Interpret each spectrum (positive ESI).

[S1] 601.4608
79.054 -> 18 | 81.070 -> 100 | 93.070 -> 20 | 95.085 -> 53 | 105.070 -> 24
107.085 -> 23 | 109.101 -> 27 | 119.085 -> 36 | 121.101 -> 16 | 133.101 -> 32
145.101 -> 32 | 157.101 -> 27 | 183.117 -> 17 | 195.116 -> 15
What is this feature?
Formula candidates: C41H61O3+, score 0.67; C34H66O6P+, score 0.18. If right, neutral C41H60O3, [M+H]+. Assuming C41H61O3+: fragment formulas: 195.116 C15H15+, 183.117 C14H15+, 157.101 C12H13+, 145.101 C11H13+, 133.101 C10H13+, 121.101 C9H13+, 119.085 C9H11+, 109.101 C8H13+, 107.085 C8H11+, 105.070 C8H9+, 95.085 C7H11+, 93.070 C7H9+, 81.070 C6H9+, 79.054 C6H7+. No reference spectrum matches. Elutes at 602 s.

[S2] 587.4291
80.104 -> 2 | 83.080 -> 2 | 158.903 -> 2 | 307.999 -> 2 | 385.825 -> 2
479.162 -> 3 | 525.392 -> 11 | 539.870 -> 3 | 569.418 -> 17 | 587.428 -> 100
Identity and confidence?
Tentative composition C34H60NaO6+. Confidence 0.51. Elutes at 578 s.
Peaks:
- 587.428: precursor
- 569.418: C34H58NaO5+ loss of H2O

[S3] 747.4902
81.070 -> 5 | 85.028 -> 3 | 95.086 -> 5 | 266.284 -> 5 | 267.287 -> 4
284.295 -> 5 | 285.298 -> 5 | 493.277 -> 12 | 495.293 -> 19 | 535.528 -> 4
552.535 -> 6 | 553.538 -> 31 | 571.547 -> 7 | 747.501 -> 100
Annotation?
Small ions: 95.086 C7H11+, 85.028 C4H5O2+, 81.070 C6H9+. Formula: undetermined. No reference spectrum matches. Elutes at 600 s.

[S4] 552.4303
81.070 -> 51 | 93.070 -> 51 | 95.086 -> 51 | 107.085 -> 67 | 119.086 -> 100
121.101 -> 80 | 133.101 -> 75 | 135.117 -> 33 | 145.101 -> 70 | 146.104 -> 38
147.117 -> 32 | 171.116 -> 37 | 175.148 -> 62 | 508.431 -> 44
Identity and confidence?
Small ions: 171.116 C13H15+, 147.117 C11H15+, 145.101 C11H13+, 135.117 C10H15+, 133.101 C10H13+, 121.101 C9H13+, 119.086 C9H11+, 107.085 C8H11+, 95.086 C7H11+, 93.070 C7H9+, 81.070 C6H9+. Formula: undetermined. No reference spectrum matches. Elutes at 542 s.

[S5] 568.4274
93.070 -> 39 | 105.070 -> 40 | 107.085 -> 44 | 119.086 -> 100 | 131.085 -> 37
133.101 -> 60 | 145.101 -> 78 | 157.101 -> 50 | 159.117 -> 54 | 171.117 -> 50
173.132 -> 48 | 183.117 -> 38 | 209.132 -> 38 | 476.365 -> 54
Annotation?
Small ions: 173.132 C13H17+, 171.117 C13H15+, 159.117 C12H15+, 157.101 C12H13+, 145.101 C11H13+, 133.101 C10H13+, 131.085 C10H11+, 119.086 C9H11+, 107.085 C8H11+, 105.070 C8H9+, 93.070 C7H9+. Formula candidates: C36H59NO2P+, score 0.14. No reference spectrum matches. Elutes at 566 s.

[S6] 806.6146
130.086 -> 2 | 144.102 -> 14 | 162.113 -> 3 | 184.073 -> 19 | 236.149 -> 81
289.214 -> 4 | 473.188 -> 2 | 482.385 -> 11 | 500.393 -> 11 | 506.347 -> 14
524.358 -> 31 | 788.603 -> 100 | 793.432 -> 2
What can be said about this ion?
Precursor loses H2O to 788.603. Small ions: 144.102 C7H14NO2+. Formula: undetermined. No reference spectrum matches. Elutes at 547 s.

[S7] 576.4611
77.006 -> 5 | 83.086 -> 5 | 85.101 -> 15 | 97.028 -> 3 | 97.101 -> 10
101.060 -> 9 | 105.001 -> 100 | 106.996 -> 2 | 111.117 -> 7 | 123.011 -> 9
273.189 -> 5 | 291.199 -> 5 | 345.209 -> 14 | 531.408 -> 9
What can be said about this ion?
Small ions: 111.117 C8H15+, 101.060 C5H9O2+, 97.101 C7H13+, 85.101 C6H13+, 83.086 C6H11+. Formula: undetermined. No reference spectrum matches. Elutes at 627 s.

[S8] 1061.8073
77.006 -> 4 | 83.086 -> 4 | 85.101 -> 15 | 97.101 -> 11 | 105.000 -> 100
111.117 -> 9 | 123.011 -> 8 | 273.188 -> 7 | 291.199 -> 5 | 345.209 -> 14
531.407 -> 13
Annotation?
Tentative composition C60H117O10S2+. Confidence 0.58. Elutes at 627 s.
Candidates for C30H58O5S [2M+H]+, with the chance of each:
- Didodecyl 3,3'-sulphinylbispropionate, CCCCCCCCCCCCOC(=O)CC[S+]([O-])CCC(=O)OCCCCCCCCCCCC 0.30
- something else 0.70
Peaks:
- 345.209: C18H33O4S+
- 291.199: C15H31O3S+
- 273.188: C15H29O2S+
- 123.011: C3H7O3S+
- 111.117: C8H15+
- 105.000: C3H5O2S+
- 97.101: C7H13+
- 85.101: C6H13+
- 83.086: C6H11+
- 77.006: C2H5OS+

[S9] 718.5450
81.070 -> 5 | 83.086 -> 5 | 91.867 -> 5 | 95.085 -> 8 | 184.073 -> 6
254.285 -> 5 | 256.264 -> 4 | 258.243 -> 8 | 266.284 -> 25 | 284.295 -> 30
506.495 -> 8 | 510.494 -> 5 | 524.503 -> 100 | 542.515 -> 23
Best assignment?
Tentatively CCCCCCCCCCCCCCCC(O)C(COC1OC(C(=O)O)C(O)C(O)C1O)NC(=O)C(O)CCCCCCCCCCCCC or a related isomer (C39H75NO10, [M+H]+). Confidence 0.53. Elutes at 548 s.
Candidates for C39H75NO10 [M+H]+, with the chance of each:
- CCCCCCCCCCCCCCCC(O)C(COC1OC(C(=O)O)C(O)C(O)C1O)NC(=O)C(O)CCCCCCCCCCCCC 0.53
- something else 0.47
Peaks:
- 542.515: C33H68NO4+ loss of C6H8O6
- 524.503: C33H66NO3+ loss of C6H10O7
- 506.495: C33H64NO2+
- 284.295: C18H38NO+
- 266.284: C18H36N+
- 258.243: C15H32NO2+
- 256.264: C16H34NO+
- 254.285: C17H36N+
- 95.085: C7H11+
- 83.086: C6H11+
- 81.070: C6H9+

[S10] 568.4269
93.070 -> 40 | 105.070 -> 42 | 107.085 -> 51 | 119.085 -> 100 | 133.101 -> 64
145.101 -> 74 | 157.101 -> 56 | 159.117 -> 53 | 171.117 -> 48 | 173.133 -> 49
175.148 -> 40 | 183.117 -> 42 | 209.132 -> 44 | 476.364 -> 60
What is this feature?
Small ions: 173.133 C13H17+, 171.117 C13H15+, 159.117 C12H15+, 157.101 C12H13+, 145.101 C11H13+, 133.101 C10H13+, 119.085 C9H11+, 107.085 C8H11+, 105.070 C8H9+, 93.070 C7H9+. Formula candidates: C38H54N3O+, score 0.28. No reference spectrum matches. Elutes at 542 s.

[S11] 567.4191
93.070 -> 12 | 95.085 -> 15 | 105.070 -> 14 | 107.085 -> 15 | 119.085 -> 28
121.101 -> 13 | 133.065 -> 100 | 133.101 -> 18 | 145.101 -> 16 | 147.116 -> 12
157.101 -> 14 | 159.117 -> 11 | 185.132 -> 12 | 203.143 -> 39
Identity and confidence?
Tentatively 4'-hydroxyechinenone, CC(C=CC=C(C)C=CC1=C(C)C(=O)CCC1(C)C)=CC=CC=C(C)C=CC=C(C)C=CC1=C(C)C(O)CCC1(C)C or a related isomer (C40H54O2, [M+H]+). Class: Prenol lipids. Confidence 0.51. Elutes at 570 s.
Candidates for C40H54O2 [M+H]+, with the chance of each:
- 3'-Hydroxyechinenone, CC(C=CC=C(C)C=CC1=C(C)CC(O)CC1(C)C)=CC=CC=C(C)C=CC=C(C)C=CC1=C(C)C(=O)CCC1(C)C 0.17
- 4'-hydroxyechinenone, CC(C=CC=C(C)C=CC1=C(C)C(=O)CCC1(C)C)=CC=CC=C(C)C=CC=C(C)C=CC1=C(C)C(O)CCC1(C)C 0.10
- CC(C=CC=C(C)C=CC1=C(C)C(=O)CCC1(C)C)=CC=CC=C(C)C=CC=C(C)C=CC1=C(C)CCC(O)C1(C)C 0.04
- something else 0.69
Peaks:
- 203.143: C14H19O+
- 185.132: C14H17+
- 159.117: C12H15+
- 157.101: C12H13+
- 147.116: C11H15+
- 145.101: C11H13+
- 133.101: C10H13+
- 133.065: C9H9O+
- 121.101: C9H13+
- 119.085: C9H11+
- 107.085: C8H11+
- 105.070: C8H9+
- 95.085: C7H11+
- 93.070: C7H9+

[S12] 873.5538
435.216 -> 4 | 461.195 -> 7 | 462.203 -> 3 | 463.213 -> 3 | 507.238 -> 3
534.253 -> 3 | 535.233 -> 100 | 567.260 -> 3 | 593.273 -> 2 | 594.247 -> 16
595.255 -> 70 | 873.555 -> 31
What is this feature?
Likely formula C54H72N4O6 ([M+H]+, ion C54H73N4O6+). Class: Tetrapyrroles and derivatives. Confidence 0.83. Elutes at 600 s.
Candidates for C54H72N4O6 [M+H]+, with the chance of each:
- CCC1=C(C)c2cc3[nH]c(cc4nc(c5c6[nH]c(cc1n2)c(C)c6C(=O)C5C(=O)OC)C(CCC(=O)OCC=C(C)CCCC(C)CCCC(C)CCCC(C)C)C4C)c(C)c3C=O 0.30
- C=CC1=C(C)C2=NC1=CC1=NC(=CC3=C(C)C4=C(O)C(O)(C(=O)OC)C(=C5NC(=C2)CC5CCC(=O)OCC=C(C)CCCC(C)CCCC(C)CCCC(C)C)C4=N3)C(CC)=C1C 0.05
- something else 0.65
Peaks:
- 873.555: precursor
- 595.255: C34H35N4O6+
- 594.247: C34H34N4O6+•
- 535.233: C32H31N4O4+

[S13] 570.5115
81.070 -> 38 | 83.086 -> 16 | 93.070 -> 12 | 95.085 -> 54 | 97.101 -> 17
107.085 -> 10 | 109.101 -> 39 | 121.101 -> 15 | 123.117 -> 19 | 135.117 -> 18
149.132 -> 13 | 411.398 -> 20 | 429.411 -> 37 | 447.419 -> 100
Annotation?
Small ions: 149.132 C11H17+, 135.117 C10H15+, 123.117 C9H15+, 121.101 C9H13+, 109.101 C8H13+, 107.085 C8H11+, 97.101 C7H13+, 95.085 C7H11+, 93.070 C7H9+, 83.086 C6H11+, 81.070 C6H9+. Formula: undetermined. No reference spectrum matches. Elutes at 608 s.

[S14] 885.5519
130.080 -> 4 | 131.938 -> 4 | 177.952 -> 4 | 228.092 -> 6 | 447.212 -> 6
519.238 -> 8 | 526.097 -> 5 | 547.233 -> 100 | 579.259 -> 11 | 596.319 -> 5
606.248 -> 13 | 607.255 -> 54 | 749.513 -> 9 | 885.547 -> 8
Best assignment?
Tentatively Pheophytin-b, C=Cc1c(C)c2cc3nc(c4c5[nH]c(cc6nc(cc1[nH]2)C(C=O)=C6CC)c(C)c5C(=O)C4C(=O)OC)C(CCC(=O)OCC=C(C)CCCC(C)CCCC(C)CCCC(C)C)C3C or a related isomer (C55H72N4O6, [M+H]+). Class: Tetrapyrroles and derivatives. Confidence 0.64. Elutes at 636 s.
Candidates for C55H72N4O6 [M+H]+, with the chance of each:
- Pheophytin-b, C=Cc1c(C)c2cc3nc(c4c5[nH]c(cc6nc(cc1[nH]2)C(C=O)=C6CC)c(C)c5C(=O)C4C(=O)OC)C(CCC(=O)OCC=C(C)CCCC(C)CCCC(C)CCCC(C)C)C3C 0.64
- something else 0.36
Peaks:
- 885.547: precursor
- 607.255: C35H35N4O6+
- 606.248: C35H34N4O6+•
- 579.259: C34H35N4O5+
- 547.233: C33H31N4O4+
- 519.238: C32H31N4O3+
- 447.212: C35H27+

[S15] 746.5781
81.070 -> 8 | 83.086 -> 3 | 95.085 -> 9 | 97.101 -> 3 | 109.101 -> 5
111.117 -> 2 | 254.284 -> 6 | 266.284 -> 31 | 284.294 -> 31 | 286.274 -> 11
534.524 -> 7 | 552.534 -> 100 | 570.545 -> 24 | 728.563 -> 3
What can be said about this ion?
Precursor loses C6H8O6 to 570.545. Formula candidates: C41H80NO10+, score 0.87. If right, neutral C41H79NO10, [M+H]+. Assuming C41H80NO10+: assigned ions: 570.545 C35H72NO4+, 552.534 C35H70NO3+, 534.524 C35H68NO2+, 286.274 C17H36NO2+, 284.294 C18H38NO+, 266.284 C18H36N+, 254.284 C17H36N+, 109.101 C8H13+, 95.085 C7H11+, 81.070 C6H9+. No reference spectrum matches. Elutes at 601 s.

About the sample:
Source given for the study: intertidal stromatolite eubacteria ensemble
Acquired on: Q Exactive
Study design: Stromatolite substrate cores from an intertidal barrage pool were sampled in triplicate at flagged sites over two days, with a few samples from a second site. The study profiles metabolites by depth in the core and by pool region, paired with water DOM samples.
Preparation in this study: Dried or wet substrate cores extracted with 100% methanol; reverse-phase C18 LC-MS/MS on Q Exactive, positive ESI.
Time: day 2
Extract: methanol (100%)
Core depth: bottom
Setting: Middle of pool
Method: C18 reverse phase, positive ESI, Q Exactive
Material: stromatolite substrate core
Project: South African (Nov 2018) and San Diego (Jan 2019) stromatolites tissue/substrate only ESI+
